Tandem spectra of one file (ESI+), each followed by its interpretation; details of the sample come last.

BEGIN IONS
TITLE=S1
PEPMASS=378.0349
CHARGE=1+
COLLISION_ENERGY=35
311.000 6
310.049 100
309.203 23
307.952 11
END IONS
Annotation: Likely inorganic or metal-containing ion. A better scan would help confirm this. (p = 0.78). Retention time: 46.2 min.

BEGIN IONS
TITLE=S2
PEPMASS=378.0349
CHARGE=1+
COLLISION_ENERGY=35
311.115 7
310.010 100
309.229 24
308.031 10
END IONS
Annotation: Likely inorganic or metal-containing ion. A better scan would help confirm this. (p = 0.78). Retention time: 46.3 min.

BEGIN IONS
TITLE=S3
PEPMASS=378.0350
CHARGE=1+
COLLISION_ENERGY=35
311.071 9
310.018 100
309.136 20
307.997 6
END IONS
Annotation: Likely inorganic or metal-containing ion. A better scan would help confirm this. (p = 0.78). Retention time: 46.3 min.

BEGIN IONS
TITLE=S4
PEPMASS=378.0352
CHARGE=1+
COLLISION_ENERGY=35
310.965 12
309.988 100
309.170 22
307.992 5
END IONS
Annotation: Likely inorganic or metal-containing ion. A better scan would help confirm this. (p = 0.78). Retention time: 46.3 min.

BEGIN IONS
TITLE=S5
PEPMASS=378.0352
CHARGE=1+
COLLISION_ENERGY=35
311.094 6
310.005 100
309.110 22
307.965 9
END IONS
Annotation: Likely inorganic or metal-containing ion. A better scan would help confirm this. (p = 0.78). Retention time: 46.4 min.

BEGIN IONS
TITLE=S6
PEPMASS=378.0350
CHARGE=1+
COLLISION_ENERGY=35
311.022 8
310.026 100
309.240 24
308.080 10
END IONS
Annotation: Likely inorganic or metal-containing ion. A better scan would help confirm this. (p = 0.78). Retention time: 46.4 min.

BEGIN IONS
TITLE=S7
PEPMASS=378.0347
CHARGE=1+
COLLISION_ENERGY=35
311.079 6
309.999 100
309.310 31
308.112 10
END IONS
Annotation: Likely inorganic or metal-containing ion. A better scan would help confirm this. (p = 0.78). Retention time: 46.4 min.

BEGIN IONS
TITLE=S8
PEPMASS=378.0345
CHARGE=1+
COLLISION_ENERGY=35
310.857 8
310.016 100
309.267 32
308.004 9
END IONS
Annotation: Likely inorganic or metal-containing ion. A better scan would help confirm this. (p = 0.78). Retention time: 46.4 min.

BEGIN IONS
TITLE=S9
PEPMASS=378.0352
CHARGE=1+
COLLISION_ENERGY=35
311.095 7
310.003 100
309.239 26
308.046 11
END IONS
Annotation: Likely inorganic or metal-containing ion. A better scan would help confirm this. (p = 0.78). Retention time: 46.5 min.

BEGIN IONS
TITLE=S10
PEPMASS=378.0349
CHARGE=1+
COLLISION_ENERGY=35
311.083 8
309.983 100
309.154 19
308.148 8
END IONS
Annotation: Likely inorganic or metal-containing ion. A better scan would help confirm this. (p = 0.78). Retention time: 46.5 min.

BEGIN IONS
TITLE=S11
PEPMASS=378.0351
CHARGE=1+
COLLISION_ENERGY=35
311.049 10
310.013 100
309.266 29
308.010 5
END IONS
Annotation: Likely inorganic or metal-containing ion. A better scan would help confirm this. (p = 0.78). Retention time: 46.5 min.

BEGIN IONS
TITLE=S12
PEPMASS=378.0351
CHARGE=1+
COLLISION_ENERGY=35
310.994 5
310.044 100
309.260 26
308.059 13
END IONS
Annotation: Likely inorganic or metal-containing ion. A better scan would help confirm this. (p = 0.78). Retention time: 46.6 min.

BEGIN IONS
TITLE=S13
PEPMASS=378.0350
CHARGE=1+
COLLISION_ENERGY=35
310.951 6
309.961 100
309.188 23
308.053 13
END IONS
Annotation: Likely inorganic or metal-containing ion. A better scan would help confirm this. (p = 0.78). Retention time: 46.6 min.

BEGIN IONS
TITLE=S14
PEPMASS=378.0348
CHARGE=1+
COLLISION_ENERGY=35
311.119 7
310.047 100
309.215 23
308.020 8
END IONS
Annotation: Likely inorganic or metal-containing ion. A better scan would help confirm this. (p = 0.78). Retention time: 46.6 min.

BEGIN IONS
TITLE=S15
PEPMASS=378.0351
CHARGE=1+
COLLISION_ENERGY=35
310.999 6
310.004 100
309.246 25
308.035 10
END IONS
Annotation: Likely inorganic or metal-containing ion. A better scan would help confirm this. (p = 0.78). Retention time: 46.7 min.

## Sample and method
Listed for the study as a whole: Jatropha curcas, blank sample
Instrument: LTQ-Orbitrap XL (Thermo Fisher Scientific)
Run details: dev stage: stage 1 (female flower-buds); tissue: fruit; organism: Jatropha curcas
Project: Comparison of fruit metabolites among developmental stages of Jatropha curcas
Accession: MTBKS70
